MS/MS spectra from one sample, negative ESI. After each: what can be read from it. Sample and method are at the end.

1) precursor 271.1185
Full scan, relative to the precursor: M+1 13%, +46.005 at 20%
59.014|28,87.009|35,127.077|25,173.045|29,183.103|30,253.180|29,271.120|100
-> Tentative composition C13H19O6-. This scan alone may not settle the call. Retention 19.6 min. CE 30.

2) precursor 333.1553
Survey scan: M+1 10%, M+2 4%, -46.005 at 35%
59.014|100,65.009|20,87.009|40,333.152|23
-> The ion is C15H25O8-. This scan alone may not settle the call. Retention 19.6 min. CE 30.

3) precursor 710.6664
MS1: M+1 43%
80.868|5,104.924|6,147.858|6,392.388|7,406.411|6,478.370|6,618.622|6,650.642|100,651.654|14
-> The ion is C44H88NO5-. This scan alone may not settle the call. Retention 19.6 min. CE 30.

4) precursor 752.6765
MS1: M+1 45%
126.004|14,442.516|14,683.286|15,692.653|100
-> The ion is C46H90NO6-. Retention 19.7 min. CE 30.

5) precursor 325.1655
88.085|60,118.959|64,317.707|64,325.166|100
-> Tentative composition C17H25O6-. This scan alone may not settle the call. The spectrum may be mixed. Retention 19.6 min. CE 30.

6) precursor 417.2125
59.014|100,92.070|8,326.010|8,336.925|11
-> Tentative composition C20H33O9-. The spectrum may be mixed. Retention 19.6 min. CE 30.

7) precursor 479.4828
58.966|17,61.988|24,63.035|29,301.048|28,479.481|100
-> Tentative composition C32H63O2-. This scan alone may not settle the call. The spectrum may be mixed. Retention 19.6 min. CE 30.

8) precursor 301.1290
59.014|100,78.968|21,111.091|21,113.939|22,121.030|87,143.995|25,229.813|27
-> The ion is C14H21O7-. This scan alone may not settle the call. The spectrum may be mixed. Retention 19.6 min. CE 30.

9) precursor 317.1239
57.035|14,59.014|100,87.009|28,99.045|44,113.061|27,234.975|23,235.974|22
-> The ion is C14H21O8-. This scan alone may not settle the call. The spectrum may be mixed. Retention 19.6 min. CE 30.

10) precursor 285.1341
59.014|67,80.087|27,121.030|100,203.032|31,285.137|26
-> Main product ions: 121.030 C7H5O2-, 59.014 C2H3O2-. Tentative composition C14H21O6-. The spectrum may be mixed. Retention 19.6 min. CE 30.

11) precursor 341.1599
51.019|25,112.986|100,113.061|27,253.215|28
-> Tentative composition C17H25O7-. Another ion of the same compound would help confirm this. Some main peaks are unassigned, so the spectrum may be mixed. The spectrum may be mixed. Retention 19.6 min. CE 30.

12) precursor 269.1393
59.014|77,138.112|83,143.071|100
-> Peaks explained: 143.071 C7H11O3-, 59.014 C2H3O2-. Tentative composition C14H21O5-. The spectrum may be mixed. Retention 19.6 min. CE 30.

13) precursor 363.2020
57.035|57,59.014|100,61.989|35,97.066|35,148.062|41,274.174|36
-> Tentative composition C17H31O8-. This scan alone may not settle the call. The spectrum may be mixed. Retention 19.6 min. CE 30.

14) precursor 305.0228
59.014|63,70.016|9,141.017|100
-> Probably not a sample metabolite as such: salt cluster ion, C8H12O8Na3-. This scan alone may not settle the call. The spectrum may be mixed. Retention 19.6 min. CE 30.

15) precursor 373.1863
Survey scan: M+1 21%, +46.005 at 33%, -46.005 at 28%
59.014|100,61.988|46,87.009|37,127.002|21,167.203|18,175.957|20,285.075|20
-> Tentative composition C18H29O8-. This scan alone may not settle the call. Retention 19.6 min. CE 30.

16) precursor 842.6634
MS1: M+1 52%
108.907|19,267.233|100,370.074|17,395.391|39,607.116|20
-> Tentatively the lipid PE 43:1 (C48H94NO8P, [M-H]-). Retention 19.6 min. CE 30.

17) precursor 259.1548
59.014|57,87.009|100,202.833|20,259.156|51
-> Main product ions: 87.009 C3H3O3-, 59.014 C2H3O2-. C13H23O5-; most likely C13H24O5 as [M-H]-. No structure assigned. The spectrum may be mixed. Retention 19.6 min. CE 30.

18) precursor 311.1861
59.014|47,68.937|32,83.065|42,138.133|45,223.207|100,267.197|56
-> Losses from the precursor: CO2 to 267.197. Fragment formulas: 267.197 C16H27O3-, 223.207 C15H27O-, 59.014 C2H3O2-. Tentative composition C17H27O5-. The spectrum may be mixed. Retention 19.6 min. CE 30.
Chance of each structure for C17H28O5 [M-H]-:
COC(C)(C)CCCC(C)CC=C(C(=O)O)C(C)=CC(=O)O 22%
none of these 78%

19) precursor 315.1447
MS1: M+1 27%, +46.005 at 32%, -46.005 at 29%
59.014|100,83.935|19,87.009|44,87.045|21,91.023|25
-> The ion is C15H23O7-. This scan alone may not settle the call. Retention 19.6 min. CE 30.

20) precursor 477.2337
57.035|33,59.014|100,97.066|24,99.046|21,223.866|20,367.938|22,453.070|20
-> Peaks explained: 59.014 C2H3O2-, 57.035 C3H5O-. Tentative composition C22H37O11-. The spectrum may be mixed. Retention 19.6 min. CE 30.

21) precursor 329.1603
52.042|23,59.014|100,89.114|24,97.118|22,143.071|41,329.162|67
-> Fragments: 143.071 C7H11O3-, 59.014 C2H3O2-. Tentative composition C16H25O7-. The spectrum may be mixed. Retention 19.6 min. CE 30.

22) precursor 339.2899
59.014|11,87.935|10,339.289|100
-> Tentative composition C21H39O3-. This scan alone may not settle the call. The spectrum may be mixed. Retention 19.6 min. CE 30.

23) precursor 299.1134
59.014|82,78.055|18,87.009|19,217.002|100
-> Tentative composition C14H19O7-. This scan alone may not settle the call. The spectrum may be mixed. Retention 19.6 min. CE 30.

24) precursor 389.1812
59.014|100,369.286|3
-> Tentative composition C18H29O9-. The spectrum may be mixed. Retention 19.6 min. CE 30.

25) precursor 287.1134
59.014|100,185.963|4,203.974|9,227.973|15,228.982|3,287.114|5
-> Tentative composition C13H19O7-. The spectrum may be mixed. Retention 19.6 min. CE 30.

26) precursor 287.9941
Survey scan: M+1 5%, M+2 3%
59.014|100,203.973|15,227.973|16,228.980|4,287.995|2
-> Losses from the precursor: C2H4O2 to 227.973. Retention 19.6 min. CE 30.

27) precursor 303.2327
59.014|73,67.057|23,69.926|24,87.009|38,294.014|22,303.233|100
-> The ion is C20H31O2-. This scan alone may not settle the call. The spectrum may be mixed. Retention 19.6 min. CE 30.

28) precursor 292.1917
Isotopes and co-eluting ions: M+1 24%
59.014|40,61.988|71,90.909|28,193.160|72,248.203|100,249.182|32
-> Losses from the precursor: CO2 to 248.203. Tentative composition C17H26NO3-. Another ion of the same compound would help confirm this. Retention 19.6 min. CE 30.

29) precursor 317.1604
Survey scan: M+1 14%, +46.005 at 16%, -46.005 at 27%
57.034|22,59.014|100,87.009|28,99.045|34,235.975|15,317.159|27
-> Peaks explained: 99.045 C5H7O2-, 59.014 C2H3O2-. Tentative composition C15H25O7-. Retention 19.6 min. CE 30.

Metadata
Source: Caenorhabditis elegans
Acquired on: Thermo Orbitrap ID-X Tribrid
Method: negative mode lipidomics, C18
Medium: NGM plates with OP50, 51 mM NaCl
Time: day 1 adult
Material: whole worms (day 1 adults)
Genotype: wild type
Run details: sample source: C.Elegans tissue
Project: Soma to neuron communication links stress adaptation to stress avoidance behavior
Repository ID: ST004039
